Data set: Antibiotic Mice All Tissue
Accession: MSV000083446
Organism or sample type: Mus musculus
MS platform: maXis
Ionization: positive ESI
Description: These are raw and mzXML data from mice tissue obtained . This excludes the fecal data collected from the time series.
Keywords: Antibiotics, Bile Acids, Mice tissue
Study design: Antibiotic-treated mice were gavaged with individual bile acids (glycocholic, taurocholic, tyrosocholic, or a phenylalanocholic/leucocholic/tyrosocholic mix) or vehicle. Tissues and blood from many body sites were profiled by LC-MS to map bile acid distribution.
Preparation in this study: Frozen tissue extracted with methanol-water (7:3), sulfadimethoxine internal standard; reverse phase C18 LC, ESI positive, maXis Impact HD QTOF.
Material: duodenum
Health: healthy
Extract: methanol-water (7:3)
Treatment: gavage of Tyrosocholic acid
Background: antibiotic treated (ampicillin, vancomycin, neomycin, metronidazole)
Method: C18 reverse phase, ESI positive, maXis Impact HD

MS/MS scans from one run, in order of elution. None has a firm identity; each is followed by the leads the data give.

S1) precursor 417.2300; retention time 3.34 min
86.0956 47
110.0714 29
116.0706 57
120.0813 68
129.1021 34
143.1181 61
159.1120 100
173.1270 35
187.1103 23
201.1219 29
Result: Fragments with one fitting formula: 143.1181 C7H15N2O+, 120.0813 C8H10N+, 116.0706 C5H10NO2+, 86.0956 C5H12N+. Commonly read as 120.0813 (phenylalanine immonium), 86.0956 (leucine or isoleucine immonium), though other structures fit. No formula scored well. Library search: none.

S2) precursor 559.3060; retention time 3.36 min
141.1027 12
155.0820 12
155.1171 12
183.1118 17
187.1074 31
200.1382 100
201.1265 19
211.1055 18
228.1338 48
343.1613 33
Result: Likely formula C24H42N6O9 ([M+H]+, ion C24H43N6O9+).
Chance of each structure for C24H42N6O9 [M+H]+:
- CC(C)CC(NC(=O)C(N)CC(N)=O)C(=O)NC(CC(=O)O)C(=O)NC(C(=O)NC(C(=O)O)C(C)C)C(C)C (in silico) 0.15
- other 0.85
Fragment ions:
- 141.1027 C7H13N2O+
- 155.0820 C7H11N2O2+
- 155.1171 C8H15N2O+
- 183.1118 C9H15N2O2+
- 187.1074 C8H15N2O3+
- 200.1382 C9H18N3O2+
- 201.1265 C14H17O+
- 228.1338 C10H18N3O3+

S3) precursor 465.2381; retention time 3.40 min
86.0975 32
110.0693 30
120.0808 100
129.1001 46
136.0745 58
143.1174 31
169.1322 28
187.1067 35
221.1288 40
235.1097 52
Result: Fragments with one fitting formula: 120.0808 C8H10N+. Commonly read as 120.0808 (phenylalanine immonium), though other structures fit. No formula scored well. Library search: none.

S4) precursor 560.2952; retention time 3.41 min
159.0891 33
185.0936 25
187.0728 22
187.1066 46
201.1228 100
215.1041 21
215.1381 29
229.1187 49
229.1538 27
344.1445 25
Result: No formula scored well. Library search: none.

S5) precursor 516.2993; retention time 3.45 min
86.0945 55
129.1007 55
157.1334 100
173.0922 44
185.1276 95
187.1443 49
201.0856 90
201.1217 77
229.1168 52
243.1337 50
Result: Likely formula C23H41N5O8 ([M+H]+, ion C23H42N5O8+). A better scan would help confirm this.
Fragment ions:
- 157.1334 C8H17N2O+
- 173.0922 C7H13N2O3+
- 185.1276 C9H17N2O2+
- 187.1443 C9H19N2O2+
- 201.0856 C8H13N2O4+
- 201.1217 C9H17N2O3+
- 229.1168 C10H17N2O4+
- 243.1337 C11H19N2O4+

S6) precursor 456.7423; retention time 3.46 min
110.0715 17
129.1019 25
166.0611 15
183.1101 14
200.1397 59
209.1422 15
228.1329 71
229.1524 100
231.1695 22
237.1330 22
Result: No formula scored well. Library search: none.

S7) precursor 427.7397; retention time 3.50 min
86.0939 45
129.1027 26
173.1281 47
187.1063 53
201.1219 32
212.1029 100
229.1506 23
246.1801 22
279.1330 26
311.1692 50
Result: No formula scored well. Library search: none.

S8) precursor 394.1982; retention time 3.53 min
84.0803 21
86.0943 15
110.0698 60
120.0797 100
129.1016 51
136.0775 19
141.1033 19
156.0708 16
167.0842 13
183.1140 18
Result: Likely formula C19H27N3O6 ([M+H]+, ion C19H28N3O6+). A better scan would help confirm this.
Fragment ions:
- 84.0803 C5H10N+
- 110.0698 C5H8N3+
- 120.0797 C8H10N+
- 167.0842 C13H11+

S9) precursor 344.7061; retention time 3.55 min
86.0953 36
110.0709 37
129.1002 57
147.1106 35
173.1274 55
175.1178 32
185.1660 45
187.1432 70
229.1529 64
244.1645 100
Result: Fragments with one fitting formula: 86.0953 C5H12N+. Commonly read as 86.0953 (leucine or isoleucine immonium), though other structures fit. No formula scored well. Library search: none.

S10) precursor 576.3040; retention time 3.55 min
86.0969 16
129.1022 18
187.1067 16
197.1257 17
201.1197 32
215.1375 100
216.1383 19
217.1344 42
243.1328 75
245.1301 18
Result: Likely formula C25H45N5O8S ([M+H]+, ion C25H46N5O8S+). A better scan would help confirm this.
Fragment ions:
- 86.0969 C5H12N+
- 187.1067 C8H15N2O3+
- 197.1257 C8H15N5O+•
- 215.1375 C10H19N2O3+
- 243.1328 C11H19N2O4+

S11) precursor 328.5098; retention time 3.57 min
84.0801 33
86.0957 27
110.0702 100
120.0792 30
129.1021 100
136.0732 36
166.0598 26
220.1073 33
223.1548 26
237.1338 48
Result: Fragments with one fitting formula: 86.0957 C5H12N+, 84.0801 C5H10N+. Commonly read as 86.0957 (leucine or isoleucine immonium), 84.0801 (lysine or pipecolate immonium), though other structures fit. No formula scored well. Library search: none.

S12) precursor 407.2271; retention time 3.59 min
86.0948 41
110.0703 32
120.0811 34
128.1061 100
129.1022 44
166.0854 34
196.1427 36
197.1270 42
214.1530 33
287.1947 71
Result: Best ion formula, uncertain: C20H31N4O5+.
Chance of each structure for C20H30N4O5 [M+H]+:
- Gln-Ile-Phe, CCC(C)C(NC(=O)C(N)CCC(N)=O)C(=O)NC(Cc1ccccc1)C(=O)O 0.07
- Gln-Leu-Phe, CC(C)CC(NC(=O)C(N)CCC(N)=O)C(=O)NC(Cc1ccccc1)C(=O)O 0.07
- Leu-Gln-Phe, CC(C)CC(N)C(=O)NC(CCC(N)=O)C(=O)NC(Cc1ccccc1)C(=O)O 0.04
- other 0.82
Fragment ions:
- 110.0703 C5H8N3+
- 120.0811 C8H10N+
- 128.1061 C7H14NO+
- 166.0854 C9H12NO2+
- 196.1427 C10H18N3O+
- 197.1270 C10H17N2O2+
- 214.1530 C10H20N3O2+
- 287.1947 C14H27N2O4+

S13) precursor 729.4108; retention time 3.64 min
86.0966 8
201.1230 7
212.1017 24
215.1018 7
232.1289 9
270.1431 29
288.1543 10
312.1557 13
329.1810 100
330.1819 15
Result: Likely formula C32H56N8O11 ([M+H]+, ion C32H57N8O11+). Class: Polypeptides.
Fragment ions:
- 86.0966 C5H12N+
- 201.1230 C9H17N2O3+
- 212.1017 C9H14N3O3+

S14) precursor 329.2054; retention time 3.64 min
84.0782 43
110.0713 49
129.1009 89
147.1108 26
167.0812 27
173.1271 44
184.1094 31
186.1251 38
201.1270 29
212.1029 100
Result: Tentative formulas, best first: C16H29N2O5+ (score 0.19, explains 77%). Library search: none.

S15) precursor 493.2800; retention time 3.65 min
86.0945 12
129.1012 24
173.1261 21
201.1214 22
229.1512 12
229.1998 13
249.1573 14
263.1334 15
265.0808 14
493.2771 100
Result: Best ion formula, uncertain: C28H37N4O4+. A better scan would help confirm this.

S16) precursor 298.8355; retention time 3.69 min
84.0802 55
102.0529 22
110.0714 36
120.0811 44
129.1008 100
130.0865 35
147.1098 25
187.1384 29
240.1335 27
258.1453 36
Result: Fragments with one fitting formula: 84.0802 C5H10N+. Commonly read as 84.0802 (lysine or pipecolate immonium), though other structures fit. No formula scored well. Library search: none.

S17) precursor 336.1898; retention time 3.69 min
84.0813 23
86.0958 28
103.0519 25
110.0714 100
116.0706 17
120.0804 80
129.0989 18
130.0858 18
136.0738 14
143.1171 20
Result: Likely formula C17H25N3O4 ([M+H]+, ion C17H26N3O4+). A better scan would help confirm this.
Chance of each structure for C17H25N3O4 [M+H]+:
- Gly-Leu-Phe, CC(C)CC(NC(=O)CN)C(=O)NC(Cc1ccccc1)C(=O)O 0.16
- Leu-Gly-Phe, CC(C)CC(N)C(=O)NCC(=O)NC(Cc1ccccc1)C(=O)O 0.08
- Phe-Ile-Gly, CCC(C)C(NC(=O)C(N)Cc1ccccc1)C(=O)NCC(=O)O 0.03
- Gly-Phe-Leu, CC(C)CC(NC(=O)C(Cc1ccccc1)NC(=O)CN)C(=O)O 0.03
- Leu-Phe-Gly, CC(C)CC(N)C(=O)NC(Cc1ccccc1)C(=O)NCC(=O)O 0.03
- other 0.67
Fragment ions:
- 84.0813 C5H10N+
- 86.0958 C5H12N+
- 110.0714 C5H8N3+
- 116.0706 C5H10NO2+
- 120.0804 C8H10N+
- 130.0858 C6H12NO2+
- 143.1171 C7H15N2O+

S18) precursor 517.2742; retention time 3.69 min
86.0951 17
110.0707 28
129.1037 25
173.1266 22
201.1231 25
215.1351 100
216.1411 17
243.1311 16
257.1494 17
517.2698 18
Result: Fragments with one fitting formula: 86.0951 C5H12N+. Commonly read as 86.0951 (leucine or isoleucine immonium), though other structures fit. No formula scored well. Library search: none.

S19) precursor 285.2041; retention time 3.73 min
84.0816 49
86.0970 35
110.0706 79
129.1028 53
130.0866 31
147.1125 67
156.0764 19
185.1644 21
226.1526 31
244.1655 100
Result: Fragments with one fitting formula: 86.0970 C5H12N+, 84.0816 C5H10N+. Commonly read as 86.0970 (leucine or isoleucine immonium), 84.0816 (lysine or pipecolate immonium), though other structures fit. No formula scored well. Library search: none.

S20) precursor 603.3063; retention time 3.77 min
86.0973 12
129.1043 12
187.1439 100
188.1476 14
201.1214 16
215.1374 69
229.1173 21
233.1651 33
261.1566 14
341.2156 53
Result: Fragments with one fitting formula: 86.0973 C5H12N+. No formula scored well. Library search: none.

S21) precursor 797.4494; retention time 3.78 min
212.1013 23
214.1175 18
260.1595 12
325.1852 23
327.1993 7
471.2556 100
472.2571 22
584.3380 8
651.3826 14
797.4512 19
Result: Likely formula C35H60N10O11 ([M+H]+, ion C35H61N10O11+).
Fragment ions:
- 212.1013 C9H14N3O3+
- 214.1175 C9H16N3O3+
- 797.4512 precursor

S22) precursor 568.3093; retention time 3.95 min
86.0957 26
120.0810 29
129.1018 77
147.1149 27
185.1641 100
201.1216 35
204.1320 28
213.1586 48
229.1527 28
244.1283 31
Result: Fragments with one fitting formula: 120.0810 C8H10N+, 86.0957 C5H12N+. Commonly read as 120.0810 (phenylalanine immonium), 86.0957 (leucine or isoleucine immonium), though other structures fit. No formula scored well. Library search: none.

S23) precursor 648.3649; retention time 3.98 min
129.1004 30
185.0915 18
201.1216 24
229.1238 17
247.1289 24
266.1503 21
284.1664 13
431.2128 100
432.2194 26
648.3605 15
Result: Best ion formula, uncertain: C29H51N7NaO8+. This ion alone may not settle the call.
Fragment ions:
- 185.0915 C8H13N2O3+
- 648.3605 precursor

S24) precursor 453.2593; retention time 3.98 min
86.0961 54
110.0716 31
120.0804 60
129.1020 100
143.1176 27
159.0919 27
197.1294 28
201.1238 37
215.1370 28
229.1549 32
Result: Fragments with one fitting formula: 120.0804 C8H10N+, 86.0961 C5H12N+. Commonly read as 120.0804 (phenylalanine immonium), 86.0961 (leucine or isoleucine immonium), though other structures fit. No formula scored well. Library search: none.

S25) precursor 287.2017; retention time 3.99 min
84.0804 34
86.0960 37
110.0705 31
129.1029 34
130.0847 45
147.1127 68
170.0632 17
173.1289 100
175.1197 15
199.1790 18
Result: Fragments with one fitting formula: 86.0960 C5H12N+, 84.0804 C5H10N+. Commonly read as 86.0960 (leucine or isoleucine immonium), 84.0804 (lysine or pipecolate immonium), though other structures fit. No formula scored well. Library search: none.

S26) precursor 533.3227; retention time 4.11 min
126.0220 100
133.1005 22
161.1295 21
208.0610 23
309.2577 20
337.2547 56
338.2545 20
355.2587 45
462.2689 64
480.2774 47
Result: Likely taurohyocholic acid, CC(CCC(=O)NCCS(=O)(=O)O)C1CCC2C3C(O)C(O)C4CC(O)CCC4(C)C3CCC12C or a close isomer (C26H45NO7S, [M+NH4]+). Class: Steroids and steroid derivatives.
Chance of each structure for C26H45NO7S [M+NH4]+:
- taurohyocholic acid, CC(CCC(=O)NCCS(=O)(=O)O)C1CCC2C3C(O)C(O)C4CC(O)CCC4(C)C3CCC12C 0.26
- CC(CCC(=O)NCCS(=O)(=O)O)C1CCC2C3(O)CCC4CC(O)CCC4(C)C3CC(O)C12C 0.17
- CC(CCC(=O)NCCS(=O)(=O)O)C1CCC2(O)C3C(O)CC4CC(O)CCC4(C)C3CCC12C 0.06
- other 0.51
Fragment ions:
- 126.0220 C2H8NO3S+
- 133.1005 C10H13+
- 208.0610 C10H10NO4+
- 355.2587 C19H35N2O4+
- 462.2689 C26H40NO4S+ (loss of H9NO3)
- 480.2774 C26H42NO5S+ (loss of 2 H2O + NH3)

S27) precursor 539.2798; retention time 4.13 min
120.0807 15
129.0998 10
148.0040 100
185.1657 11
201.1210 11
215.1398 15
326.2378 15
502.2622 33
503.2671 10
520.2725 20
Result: Fragments with one fitting formula: 120.0807 C8H10N+. No formula scored well. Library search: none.

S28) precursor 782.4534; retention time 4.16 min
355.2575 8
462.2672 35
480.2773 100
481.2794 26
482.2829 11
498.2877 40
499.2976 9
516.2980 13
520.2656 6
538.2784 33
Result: Best ion formula, uncertain: C41H68NO11S+. A better scan would help confirm this.
Chance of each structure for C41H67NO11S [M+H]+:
- CC(CCC(=O)NCCS(=O)(=O)O)C1CCC2C3C(OC4OC5OC6(C)CCC7C(C)CCC(C4C)C57OO6)CC4CC(O)CCC4(C)C3CC(O)C12C 0.10
- CC(CCC(=O)NCCS(=O)(=O)O)C1CCC2C3C(O)CC4CC(OC5OC6OC7(C)CCC8C(C)CCC(C5C)C68OO7)CCC4(C)C3CC(O)C12C 0.10
- CC(CCC(=O)NCCS(=O)(=O)O)C1CCC2C3C(O)C(O)C4CC(OC5OC6OC7(C)CCC8C(C)CCC(C5C)C68OO7)CCC4(C)C3CCC12C 0.08
- other 0.72
Fragment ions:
- 516.2980 C26H46NO7S+

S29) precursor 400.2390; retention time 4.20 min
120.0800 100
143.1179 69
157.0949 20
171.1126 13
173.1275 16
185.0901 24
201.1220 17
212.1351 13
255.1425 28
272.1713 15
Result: Fragments with one fitting formula: 143.1179 C7H15N2O+, 120.0800 C8H10N+. Commonly read as 120.0800 (phenylalanine immonium), though other structures fit. No formula scored well. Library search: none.

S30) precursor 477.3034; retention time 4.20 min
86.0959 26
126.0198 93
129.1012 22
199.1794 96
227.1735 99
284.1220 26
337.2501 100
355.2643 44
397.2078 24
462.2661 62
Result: Fragments with one fitting formula: 86.0959 C5H12N+. Commonly read as 86.0959 (leucine or isoleucine immonium), though other structures fit. No formula scored well. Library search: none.

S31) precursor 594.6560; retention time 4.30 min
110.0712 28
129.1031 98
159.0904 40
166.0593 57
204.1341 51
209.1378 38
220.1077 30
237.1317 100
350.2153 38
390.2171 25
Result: No formula scored well. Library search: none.

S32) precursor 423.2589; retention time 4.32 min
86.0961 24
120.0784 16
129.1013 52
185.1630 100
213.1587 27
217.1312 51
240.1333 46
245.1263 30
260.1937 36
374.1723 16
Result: Fragments with one fitting formula: 86.0961 C5H12N+. Commonly read as 86.0961 (leucine or isoleucine immonium), though other structures fit. No formula scored well. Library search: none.

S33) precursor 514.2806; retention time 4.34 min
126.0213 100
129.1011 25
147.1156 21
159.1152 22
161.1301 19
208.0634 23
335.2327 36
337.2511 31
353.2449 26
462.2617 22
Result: Likely formula C26H43NO7S ([M+H]+, ion C26H44NO7S+). Class: Steroids and steroid derivatives.
Chance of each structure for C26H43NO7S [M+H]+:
- 7-oxo-taurodeoxycholate, CC(CCC(=O)NCCS(=O)(=O)O)C1CCC2C3C(=O)CC4CC(O)CCC4(C)C3CC(O)C12C 0.11
- CC(CCC(=O)NCCS(=O)(=O)O)C1CCC2C3C(=O)C(O)C4CC(O)CCC4(C)C3CCC12C (in silico) 0.06
- other 0.83
Fragment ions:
- 126.0213 C2H8NO3S+
- 147.1156 C11H15+
- 159.1152 C12H15+
- 208.0634 C7H14NO4S+
- 337.2511 C24H33O+
- 353.2449 C24H33O2+

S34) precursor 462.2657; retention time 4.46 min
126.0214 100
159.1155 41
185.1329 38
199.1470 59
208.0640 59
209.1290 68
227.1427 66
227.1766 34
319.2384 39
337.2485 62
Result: Best ion formula, uncertain: C26H40NO4S+.
Fragment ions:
- 126.0214 C2H8NO3S+
- 159.1155 C12H15+
- 185.1329 C14H17+
- 199.1470 C15H19+
- 208.0640 C7H14NO4S+
- 227.1427 C16H19O+
- 319.2384 C24H31+
